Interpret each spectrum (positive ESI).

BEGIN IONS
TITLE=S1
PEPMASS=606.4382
192.0637 6
216.1380 6 C14H18NO+
276.1602 19 C16H22NO3+
304.1547 8 C17H22NO4+
322.1655 62 C17H24NO5+
323.1674 14
434.2871 23 C25H40NO5+ loss of C10H20O2
435.2920 7
546.4131 17 C33H56NO5+ loss of C2H4O2
606.4357 100 precursor
END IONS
Ion formula probably C35H60NO7+. A better scan would help confirm this. (p = 0.76). Retention time: 7.2 min.

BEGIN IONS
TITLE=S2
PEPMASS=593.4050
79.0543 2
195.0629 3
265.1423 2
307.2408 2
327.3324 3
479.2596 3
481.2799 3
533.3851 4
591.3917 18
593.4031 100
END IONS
Precursor loses C2H4O2 to 533.3851. Retention time: 7.2 min.

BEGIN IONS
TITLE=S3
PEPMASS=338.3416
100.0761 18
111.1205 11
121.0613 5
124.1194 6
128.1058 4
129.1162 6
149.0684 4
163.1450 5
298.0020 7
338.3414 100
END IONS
C22H44NO+; most likely C22H43NO as [M+H]+. No structure assigned. Retention time: 7.2 min.

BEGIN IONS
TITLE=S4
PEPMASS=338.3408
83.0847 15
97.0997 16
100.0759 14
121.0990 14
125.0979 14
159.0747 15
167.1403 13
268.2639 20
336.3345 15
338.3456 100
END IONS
Not annotated. Retention time: 7.2 min.

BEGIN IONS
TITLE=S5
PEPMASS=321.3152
81.0700 18 C6H9+
83.0861 24 C6H11+
97.1015 36 C7H13+
109.0990 9
123.1145 13
151.1439 23
237.2218 16 C16H29O+ loss of C6H12
303.3064 28 C22H39+ loss of H2O
304.3111 9
321.3155 100 precursor
END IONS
Composition C22H41O+; not identified further. (p = 0.99). Retention time: 7.4 min.

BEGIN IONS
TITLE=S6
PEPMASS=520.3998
121.1014 4 C9H13+
149.0966 6 C10H13O+
190.1202 2
191.1012 4
209.1210 3 C15H15N+•
250.1428 22 C14H20NO3+
251.1485 6
278.1360 6
296.1520 4
520.3988 100 precursor
END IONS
Ion formula probably C31H54NO5+. A better scan would help confirm this. (p = 0.75). Retention time: 7.4 min.

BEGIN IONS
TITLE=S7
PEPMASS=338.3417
83.0846 16 C6H11+
95.0859 9 C7H11+
97.1009 12 C7H13+
109.1019 7 C8H13+
111.1170 8 C8H15+
114.0901 7
240.2319 7 C15H30NO+ loss of C7H14
303.3027 13 C22H39+ loss of H2O + NH3
321.3163 19 C22H41O+ loss of NH3
338.3417 100 precursor
END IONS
Tentatively the lipid FA 22:1 amide (C22H43NO, [M+H]+). (p = 0.60). Retention time: 7.4 min.

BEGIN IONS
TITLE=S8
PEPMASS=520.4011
148.1129 7 C10H14N+
190.1224 6 C12H16NO+
191.1046 8
208.1271 5
250.1444 26 C14H20NO3+
251.1429 8 C18H19O+
278.1374 13 C15H20NO4+
296.1402 7
408.2748 6 C23H38NO5+ loss of C8H16
520.3997 100 precursor
END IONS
Ion formula probably C31H54NO5+. A better scan would help confirm this. (p = 0.66). Retention time: 7.4 min.

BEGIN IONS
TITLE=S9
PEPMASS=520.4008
149.0948 7
190.1235 8 C12H16NO+
191.1065 9 C12H15O2+
232.1348 6
250.1420 34 C14H20NO3+
251.1458 11
278.1366 13 C15H20NO4+
296.1478 6 C15H22NO5+
408.2806 7
520.3989 100 precursor
END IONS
Ion formula probably C31H54NO5+. A better scan would help confirm this. (p = 0.78). Retention time: 7.5 min.

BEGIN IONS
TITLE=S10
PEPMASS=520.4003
149.0959 6 C10H13O+
191.1043 4
208.1327 3 C12H18NO2+
232.1323 4 C14H18NO2+
250.1434 32 C14H20NO3+
251.1473 5
278.1384 10 C15H20NO4+
296.1495 7 C15H22NO5+
408.2711 6
520.3998 100 precursor
END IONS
Ion formula probably C31H54NO5+. A better scan would help confirm this. (p = 0.78). Retention time: 7.5 min.

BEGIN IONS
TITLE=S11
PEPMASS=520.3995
149.0955 5 C10H13O+
190.1203 3
191.1061 6 C12H15O2+
209.1199 3
232.1323 3 C14H18NO2+
250.1417 28
278.1387 11 C15H20NO4+
296.1479 4 C15H22NO5+
408.2779 4
520.4003 100 precursor
END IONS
Ion formula probably C31H54NO5+. A better scan would help confirm this. (p = 0.79). Retention time: 7.5 min.

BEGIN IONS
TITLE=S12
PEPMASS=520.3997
121.1003 5 C9H13+
190.1249 4
191.1075 7 C12H15O2+
250.1437 32 C14H20NO3+
251.1478 6
278.1377 11 C15H20NO4+
296.1463 11
408.2775 6
517.3538 5
520.3998 100 precursor
END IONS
Ion formula probably C31H54NO5+. A better scan would help confirm this. (p = 0.82). Retention time: 7.5 min.

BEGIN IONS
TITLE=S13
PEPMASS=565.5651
281.2933 18 C18H37N2+
282.2786 81 C18H36NO+
283.2842 17
299.3046 47 C18H39N2O+
300.3110 11
309.3301 18
310.3087 100 C20H40NO+
311.3102 19
327.3391 30
565.5668 95 precursor
END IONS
Likely N-[2-(hexadecanoylamino)ethyl]octadecanamide, CCCCCCCCCCCCCCCCCC(=O)NCCNC(=O)CCCCCCCCCCCCCCC or a close isomer (C36H72N2O2, [M+H]+). (p = 0.72). Retention time: 7.6 min.
Structure candidates for C36H72N2O2 [M+H]+, most likely first: 0.72 N-[2-(hexadecanoylamino)ethyl]octadecanamide, CCCCCCCCCCCCCCCCCC(=O)NCCNC(=O)CCCCCCCCCCCCCCC | 0.28 something else

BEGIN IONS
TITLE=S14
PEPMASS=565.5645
281.2952 15 C18H37N2+
282.2799 75 C18H36NO+
283.2834 27
299.3050 33 C18H39N2O+
309.3263 26 C20H41N2+
310.3100 93 C20H40NO+
311.3105 15
327.3364 36 C20H43N2O+
328.3416 7
565.5663 100 precursor
END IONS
Likely N-[2-(hexadecanoylamino)ethyl]octadecanamide, CCCCCCCCCCCCCCCCCC(=O)NCCNC(=O)CCCCCCCCCCCCCCC or a close isomer (C36H72N2O2, [M+H]+). (p = 0.72). Retention time: 7.6 min.
Structure candidates for C36H72N2O2 [M+H]+, most likely first: 0.72 N-[2-(hexadecanoylamino)ethyl]octadecanamide, CCCCCCCCCCCCCCCCCC(=O)NCCNC(=O)CCCCCCCCCCCCCCC | 0.28 something else

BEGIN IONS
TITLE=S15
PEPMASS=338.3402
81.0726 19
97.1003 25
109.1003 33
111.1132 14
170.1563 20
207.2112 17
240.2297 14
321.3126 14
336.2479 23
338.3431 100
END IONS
Composition C22H44NO+; not identified further. A better scan would help confirm this. Retention time: 7.9 min.

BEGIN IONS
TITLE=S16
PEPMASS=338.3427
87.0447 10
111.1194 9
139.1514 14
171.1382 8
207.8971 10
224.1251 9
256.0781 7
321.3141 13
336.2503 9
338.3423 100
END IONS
Ion formula probably C22H44NO+. Retention time: 7.9 min.

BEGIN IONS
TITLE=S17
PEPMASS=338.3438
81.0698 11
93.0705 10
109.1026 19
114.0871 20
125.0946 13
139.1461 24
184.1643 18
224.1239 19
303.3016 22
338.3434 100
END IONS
Ion formula probably C22H44NO+. A better scan would help confirm this. Retention time: 7.9 min.

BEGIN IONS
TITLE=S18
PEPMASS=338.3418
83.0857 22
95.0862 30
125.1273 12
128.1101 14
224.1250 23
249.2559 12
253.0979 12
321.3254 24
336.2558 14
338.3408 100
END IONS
C22H44NO+; most likely C22H43NO as [M+H]+. No structure assigned. Retention time: 7.9 min.

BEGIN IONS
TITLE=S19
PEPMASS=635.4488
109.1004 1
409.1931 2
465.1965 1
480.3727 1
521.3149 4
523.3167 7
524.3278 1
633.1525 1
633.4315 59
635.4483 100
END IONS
Ion formula probably C35H64NaO8+. Another ion of the same compound would help confirm this. Retention time: 8.0 min.

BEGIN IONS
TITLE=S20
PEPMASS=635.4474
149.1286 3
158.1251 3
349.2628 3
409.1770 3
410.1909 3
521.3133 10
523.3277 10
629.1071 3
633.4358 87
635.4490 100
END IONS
Ion formula probably C35H64NaO8+. Another ion of the same compound would help confirm this. Retention time: 8.0 min.

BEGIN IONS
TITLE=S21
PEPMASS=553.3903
123.0448 1
124.0832 1
263.2058 2
313.1802 36 C15H30NaO3S+
314.1826 7
315.1731 3
316.1785 1
550.6282 1
551.6530 2
553.3900 100 precursor
END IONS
Ion formula probably C30H58NaO5S+. (p = 0.67). Retention time: 8.0 min.
Structure candidates for C30H58O5S [M+Na]+, most likely first: 0.35 Didodecyl 3,3'-sulphinylbispropionate, CCCCCCCCCCCCOC(=O)CC[S+]([O-])CCC(=O)OCCCCCCCCCCCC | 0.65 something else

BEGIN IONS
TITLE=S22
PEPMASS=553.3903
105.0325 2 C7H5O+
170.0287 2
171.0960 2
190.9004 2
308.1370 2
313.1788 42 C15H30NaO3S+
314.1881 3
463.7061 2
550.6175 4
553.3896 100 precursor
END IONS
Ion formula probably C30H58NaO5S+. A better scan would help confirm this. (p = 0.69). Retention time: 8.0 min.
Structure candidates for C30H58O5S [M+Na]+, most likely first: 0.24 Didodecyl 3,3'-sulphinylbispropionate, CCCCCCCCCCCCOC(=O)CC[S+]([O-])CCC(=O)OCCCCCCCCCCCC | 0.76 something else

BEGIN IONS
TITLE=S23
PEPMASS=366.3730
83.0856 10 C6H11+
97.0991 9
109.1015 6 C8H13+
111.1171 9 C8H15+
254.2509 6
282.2759 6
331.3340 13 C24H43+ loss of H2O + NH3
349.3465 34 C24H45O+ loss of NH3
350.3477 8
366.3720 100 precursor
END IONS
Tentatively the lipid FA 24:1 amide (C24H47NO, [M+H]+). (p = 0.52). Retention time: 8.1 min.

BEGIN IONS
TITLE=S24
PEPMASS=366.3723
83.0859 9 C6H11+
95.0847 5 C7H11+
97.1008 7 C7H13+
109.1006 5 C8H13+
125.1319 5 C9H17+
240.2320 5 C15H30NO+ loss of C9H18
331.3344 12 C24H43+ loss of H2O + NH3
349.3449 27 C24H45O+ loss of NH3
350.3509 8
366.3726 100 precursor
END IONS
Tentatively the lipid FA 24:1 amide (C24H47NO, [M+H]+). (p = 0.53). Retention time: 8.1 min.

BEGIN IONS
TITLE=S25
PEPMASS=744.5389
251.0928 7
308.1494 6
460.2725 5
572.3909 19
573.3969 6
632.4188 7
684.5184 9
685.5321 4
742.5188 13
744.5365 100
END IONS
Precursor loses C2H4O2 to 684.5184. Retention time: 8.1 min.

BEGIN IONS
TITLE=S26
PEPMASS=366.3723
83.0860 7 C6H11+
97.1007 15 C7H13+
111.1168 9 C8H15+
114.0914 6 C6H12NO+
128.1073 6 C7H14NO+
135.1164 6 C10H15+
331.3390 11
349.3461 37 C24H45O+ loss of NH3
350.3495 9
366.3722 100 precursor
END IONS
C24H48NO+; most likely C24H47NO as [M+H]+. No structure assigned. (p = 0.92). Retention time: 8.1 min.

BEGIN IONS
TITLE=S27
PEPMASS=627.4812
121.0644 5 C8H9O+
139.0762 16 C8H11O2+
167.0718 6
195.0654 13 C10H11O4+
211.0616 6
213.0746 100 C10H13O5+
214.0796 8
229.0693 19 C10H13O6+
253.0685 5
325.2019 6 C18H29O5+
END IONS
Ion formula probably C36H67O8+. (p = 0.53). Retention time: 8.1 min.

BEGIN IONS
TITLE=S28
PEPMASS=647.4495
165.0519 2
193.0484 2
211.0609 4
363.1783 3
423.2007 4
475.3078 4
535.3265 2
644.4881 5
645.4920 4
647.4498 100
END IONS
No annotation. Retention time: 8.2 min.

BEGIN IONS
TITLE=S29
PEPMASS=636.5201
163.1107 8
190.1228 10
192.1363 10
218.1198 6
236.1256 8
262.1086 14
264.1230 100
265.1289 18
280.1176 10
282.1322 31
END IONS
Tentative formulas, best first: C38H70NO6+ (87% of fragment height). Top candidate: [M+NH4]+ of C38H66O6. Under C38H70NO6+: peaks explained: 282.1322 C14H20NO5+, 280.1176 C14H18NO5+, 264.1230 C14H18NO4+, 262.1086 C14H16NO4+, 190.1228 C12H16NO+, 163.1107 C11H15O+. Retention time: 8.3 min.

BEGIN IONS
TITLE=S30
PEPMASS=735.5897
251.1399 17 C13H19N2O3+
279.1352 44 C14H19N2O4+
297.1403 19
391.2575 79 C22H35N2O4+
392.2608 18
409.2701 47 C22H37N2O5+
521.3940 100 C30H53N2O5+
522.3970 39
605.4485 14 C35H61N2O6+ loss of C8H18O
735.5889 59 precursor
END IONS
C43H79N2O7+; most likely C43H78N2O7 as [M+H]+. No structure assigned. (p = 0.79). Retention time: 8.4 min.

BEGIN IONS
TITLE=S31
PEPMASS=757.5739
124.0832 4
267.0843 7 C11H16NaO6+
431.2503 13 C22H36N2NaO5+
432.2311 8
515.3846 21
516.3901 6
544.3655 5
645.4526 10
646.4584 6
757.5698 100 precursor
END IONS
Ion formula probably C43H78N2NaO7+. Another ion of the same compound would help confirm this. (p = 0.71). Retention time: 8.4 min.

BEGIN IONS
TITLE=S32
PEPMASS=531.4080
77.0049 22 C2H5OS+
85.1021 23 C6H13+
104.9998 100 C3H5O2S+
111.1148 17
123.0091 23
169.1978 16
273.1850 21 C18H25O2+
291.1948 20 C18H27O3+
345.2057 30
531.4014 40 precursor
END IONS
Tentatively CCCCCCCCCCCCOC(=O)CCSCCC(=O)OCCCCCCC(O)CCCCC or a related isomer (C30H58O5S, [M+H]+). A better scan would help confirm this. (p = 0.64). Retention time: 8.6 min.
Structure candidates for C30H58O5S [M+H]+, most likely first: 0.16 Didodecyl 3,3'-sulphinylbispropionate, CCCCCCCCCCCCOC(=O)CC[S+]([O-])CCC(=O)OCCCCCCCCCCCC | 0.06 CCCCCCCCCCCCOC(=O)CCSCCC(=O)OCCCCCCC(O)CCCCC | 0.78 something else

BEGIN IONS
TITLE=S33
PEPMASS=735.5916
205.1322 41 C12H17N2O+
251.1423 32 C18H19O+
279.1348 88 C14H19N2O4+
297.1425 40 C14H21N2O5+
391.2595 100 C22H35N2O4+
392.2674 25 C22H36N2O4+•
409.2699 61 C22H37N2O5+
521.3955 100 C30H53N2O5+
522.3944 44 C31H54O6+•
735.5863 43 precursor
END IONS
C43H79N2O7+; most likely C43H78N2O7 as [M+H]+. No structure assigned. (p = 0.77). Retention time: 8.6 min.

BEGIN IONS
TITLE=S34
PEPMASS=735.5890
205.1327 16 C12H17N2O+
233.1257 19
251.1364 16
279.1327 64 C14H19N2O4+
297.1457 36 C14H21N2O5+
391.2574 39 C22H35N2O4+
409.2687 29 C22H37N2O5+
521.3971 100 C30H53N2O5+
522.4017 28
735.5899 22 precursor
END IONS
C43H79N2O7+; most likely C43H78N2O7 as [M+H]+. No structure assigned. (p = 0.76). Retention time: 8.6 min.

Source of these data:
MS platform: maXis
Method: RP C18 LC-MS/MS positive, maXis qTOF
Run type: blank
Title: AMG 500 antibiotics 09222016
